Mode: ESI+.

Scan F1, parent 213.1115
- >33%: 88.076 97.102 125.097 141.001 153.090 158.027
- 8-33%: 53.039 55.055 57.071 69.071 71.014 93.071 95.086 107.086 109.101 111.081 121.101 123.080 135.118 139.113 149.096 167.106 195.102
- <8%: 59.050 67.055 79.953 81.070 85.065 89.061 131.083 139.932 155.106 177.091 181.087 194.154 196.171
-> Likely formula C11H16O4 ([M+H]+, ion C11H17O4+). Estimated probability 0.84. Eluted at 580 s. Collision energy 30.
Peak formulas, by exact mass: 53.039 C4H5+ | 55.055 C4H7+ | 57.071 C4H9+ | 59.050 C3H7O+ | 67.055 C5H7+ | 69.071 C5H9+ | 71.014 C3H3O2+ | 81.070 C6H9+ | 85.065 C5H9O+ | 93.071 C7H9+ | 95.086 C7H11+ | 97.102 C7H13+ | 107.086 C8H11+ | 109.101 C8H13+ | 111.081 C7H11O+ | 121.101 C9H13+ loss of C2H4O4 | 123.080 C8H11O+ loss of C3H6O3 | 125.097 C8H13O+ loss of C3H4O3 | 135.118 C10H15+ loss of CH2O4 | 139.113 C9H15O+ loss of C2H2O3 | 149.096 C10H13O+ loss of CH2O2 + H2O | 167.106 C10H15O2+ loss of CH2O2 | 177.091 C11H13O2+ loss of 2 H2O | 181.087 C10H13O3+ loss of CH4O | 195.102 C11H15O3+ loss of H2O

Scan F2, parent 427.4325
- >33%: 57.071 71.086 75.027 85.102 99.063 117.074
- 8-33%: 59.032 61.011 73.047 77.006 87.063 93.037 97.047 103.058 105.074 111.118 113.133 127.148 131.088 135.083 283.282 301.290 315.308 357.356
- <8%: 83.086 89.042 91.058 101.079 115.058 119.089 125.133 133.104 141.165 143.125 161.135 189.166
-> Small ions: 141.165 C10H21+, 125.133 C9H17+, 113.133 C8H17+, 111.118 C8H15+, 85.102 C6H13+, 83.086 C6H11+. No confident formula. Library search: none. Eluted at 581 s. Collision energy 30.

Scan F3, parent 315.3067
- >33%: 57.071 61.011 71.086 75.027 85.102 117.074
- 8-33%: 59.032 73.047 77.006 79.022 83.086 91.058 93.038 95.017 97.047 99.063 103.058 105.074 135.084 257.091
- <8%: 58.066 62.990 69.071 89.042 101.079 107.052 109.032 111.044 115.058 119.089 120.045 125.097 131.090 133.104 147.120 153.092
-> Small ions: 85.102 C6H13+, 83.086 C6H11+, 71.086 C5H11+. No confident formula. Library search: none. Eluted at 583 s. Collision energy 30.

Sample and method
Organism or sample type: Homo sapiens
Mass spectrometer: Agilent 6545 QTOF
Preparation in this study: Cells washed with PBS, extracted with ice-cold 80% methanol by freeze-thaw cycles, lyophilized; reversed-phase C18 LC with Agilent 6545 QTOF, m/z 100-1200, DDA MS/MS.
Material: breast cancer cells
Strain: MDA-MB-231
Genotype: KDM2B knockdown (shKDM2B)
Extract: 80% methanol
Sample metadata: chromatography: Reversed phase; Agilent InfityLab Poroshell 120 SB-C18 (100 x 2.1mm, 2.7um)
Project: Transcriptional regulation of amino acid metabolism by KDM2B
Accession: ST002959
